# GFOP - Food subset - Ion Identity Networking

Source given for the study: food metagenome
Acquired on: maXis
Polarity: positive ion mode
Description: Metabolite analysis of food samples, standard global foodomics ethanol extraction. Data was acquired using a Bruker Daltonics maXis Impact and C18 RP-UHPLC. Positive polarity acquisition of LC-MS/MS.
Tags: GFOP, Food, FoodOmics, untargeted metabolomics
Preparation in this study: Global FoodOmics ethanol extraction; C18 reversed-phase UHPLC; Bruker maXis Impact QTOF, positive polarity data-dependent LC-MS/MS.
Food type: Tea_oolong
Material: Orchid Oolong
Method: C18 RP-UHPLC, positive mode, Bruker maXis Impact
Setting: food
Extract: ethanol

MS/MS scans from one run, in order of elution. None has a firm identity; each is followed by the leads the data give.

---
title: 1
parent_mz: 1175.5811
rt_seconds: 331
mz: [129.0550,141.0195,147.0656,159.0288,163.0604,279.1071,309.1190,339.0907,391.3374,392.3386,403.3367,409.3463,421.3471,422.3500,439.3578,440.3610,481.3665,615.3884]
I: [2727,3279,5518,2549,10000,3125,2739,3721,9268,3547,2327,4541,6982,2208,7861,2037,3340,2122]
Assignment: Small ions: 141.0195 C6H5O4+, 129.0550 C6H9O3+. No confident formula. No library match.

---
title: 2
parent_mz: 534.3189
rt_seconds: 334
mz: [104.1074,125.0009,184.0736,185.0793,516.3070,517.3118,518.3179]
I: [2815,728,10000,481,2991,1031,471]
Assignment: Tentatively the lipid LPC 18:3;O (C26H48NO8P, [M+H]+). Estimated probability 0.50.
Annotated peaks: m/z 184.0736 C5H15NO4P+ | m/z 125.0009 C2H6O4P+ | m/z 104.1074 C5H14NO+

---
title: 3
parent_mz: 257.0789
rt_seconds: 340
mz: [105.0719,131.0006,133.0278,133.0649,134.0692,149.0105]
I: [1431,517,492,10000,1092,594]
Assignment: No confident formula. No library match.

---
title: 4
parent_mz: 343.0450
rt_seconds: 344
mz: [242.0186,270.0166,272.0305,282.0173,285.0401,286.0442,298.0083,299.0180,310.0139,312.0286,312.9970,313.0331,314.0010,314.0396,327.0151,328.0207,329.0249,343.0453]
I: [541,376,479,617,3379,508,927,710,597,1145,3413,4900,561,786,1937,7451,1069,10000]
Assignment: Candidate ion formulas, none certain: C12H12ClN4O6+, score 0.16. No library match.

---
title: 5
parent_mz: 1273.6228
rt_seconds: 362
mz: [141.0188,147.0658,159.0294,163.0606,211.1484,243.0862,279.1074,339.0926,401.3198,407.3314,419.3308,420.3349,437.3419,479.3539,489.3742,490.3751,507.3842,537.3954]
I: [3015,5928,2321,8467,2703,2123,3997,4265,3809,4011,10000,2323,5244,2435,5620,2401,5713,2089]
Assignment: [M+H]+ of C62H96O27; a weak lead is Floratheasaponin H, CC=C(C)C(=O)OC1C(OC(C)=O)C2(CO)C(OC(C)=O)CC3(C)C(=CCC4C5(C)CCC(OC6OC(C(=O)O)C(O)C(OC7OCC(O)C(O)C7OC7OC(C)C(O)C(O)C7O)C6OC6OC(CO)C(O)C(O)C6O)C(C)(C)C5CCC43C)C2CC1(C)C or something close to it. Estimated probability 0.52.
Annotated peaks: m/z 507.3842 C34H51O3+ | m/z 489.3742 C34H49O2+ | m/z 479.3539 C32H47O3+ | m/z 437.3419 C30H45O2+ | m/z 419.3308 C30H43O+ | m/z 407.3314 C29H43O+ | m/z 401.3198 C30H41+ | m/z 339.0926 C12H19O11+ | m/z 279.1074 C11H19O8+ | m/z 243.0862 C11H15O6+ | m/z 211.1484 C16H19+ | m/z 163.0606 C6H11O5+ | m/z 159.0294 C6H7O5+ | m/z 147.0658 C6H11O4+ | m/z 141.0188 C6H5O4+

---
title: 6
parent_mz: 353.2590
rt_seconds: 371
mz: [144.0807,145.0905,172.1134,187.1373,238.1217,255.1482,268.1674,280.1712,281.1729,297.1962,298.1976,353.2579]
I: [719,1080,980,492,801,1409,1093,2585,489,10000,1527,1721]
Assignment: Precursor loses C4H8 to 297.1962. Candidate ion formulas, none certain: C23H33N2O+, score 0.55. Top candidate: [M+H]+ of C23H32N2O. If C23H33N2O+: main product ions: 297.1962 C19H25N2O+, 280.1712 C19H22NO+, 172.1134 C12H14N+, 144.0807 C10H10N+. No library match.

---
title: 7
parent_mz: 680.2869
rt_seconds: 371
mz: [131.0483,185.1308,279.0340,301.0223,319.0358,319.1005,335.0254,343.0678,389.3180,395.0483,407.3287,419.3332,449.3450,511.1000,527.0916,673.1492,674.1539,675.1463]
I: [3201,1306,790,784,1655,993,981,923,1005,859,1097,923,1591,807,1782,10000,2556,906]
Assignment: No confident formula. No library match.

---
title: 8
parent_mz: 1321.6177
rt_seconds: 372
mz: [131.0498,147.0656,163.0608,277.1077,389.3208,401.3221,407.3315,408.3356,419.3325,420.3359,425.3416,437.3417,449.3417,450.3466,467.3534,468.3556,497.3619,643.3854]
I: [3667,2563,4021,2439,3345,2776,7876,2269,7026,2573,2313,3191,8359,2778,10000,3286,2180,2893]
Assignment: Ion formula probably C66H97O27+. Class: Prenol lipids. Estimated probability 0.80.
Annotated peaks: m/z 497.3619 C32H49O4+ | m/z 467.3534 C31H47O3+ | m/z 449.3417 C31H45O2+ | m/z 437.3417 C30H45O2+ | m/z 425.3416 C29H45O2+ | m/z 419.3325 C30H43O+ | m/z 407.3315 C29H43O+ | m/z 401.3221 C30H41+ | m/z 389.3208 C29H41+ | m/z 277.1077 C15H17O5+ | m/z 163.0608 C6H11O5+ | m/z 147.0656 C6H11O4+ | m/z 131.0498 C9H7O+

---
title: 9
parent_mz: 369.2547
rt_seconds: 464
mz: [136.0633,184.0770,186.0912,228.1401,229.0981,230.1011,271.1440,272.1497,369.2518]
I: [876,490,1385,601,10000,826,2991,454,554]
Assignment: Likely 1-tert-butyl-3-[4-phenoxy-2,6-di(propan-2-yl)phenyl]urea, CC(C)c1cc(Oc2ccccc2)cc(C(C)C)c1NC(=O)NC(C)(C)C (C23H32N2O2, [M+H]+). Estimated probability 0.75.
Structure candidates for C23H32N2O2 [M+H]+, most likely first: 1-tert-butyl-3-[4-phenoxy-2,6-di(propan-2-yl)phenyl]urea, CC(C)c1cc(Oc2ccccc2)cc(C(C)C)c1NC(=O)NC(C)(C)C, p=75% | not listed, p=25%
Annotated peaks: m/z 369.2518 precursor | m/z 271.1440 C16H19N2O2+ (loss of C7H14) | m/z 229.0981 C13H13N2O2+ | m/z 228.1401 C15H18NO+ | m/z 186.0912 C12H12NO+ | m/z 184.0770 C12H10NO+

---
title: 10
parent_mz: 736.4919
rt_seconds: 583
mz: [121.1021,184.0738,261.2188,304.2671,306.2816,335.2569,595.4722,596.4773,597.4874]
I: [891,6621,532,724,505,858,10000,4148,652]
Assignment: Composition C41H71NO8P+; not identified further.

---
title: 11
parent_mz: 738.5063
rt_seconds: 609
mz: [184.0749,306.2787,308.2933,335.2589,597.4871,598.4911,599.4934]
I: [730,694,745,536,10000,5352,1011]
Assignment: Composition C41H73NO8P+; not identified further.
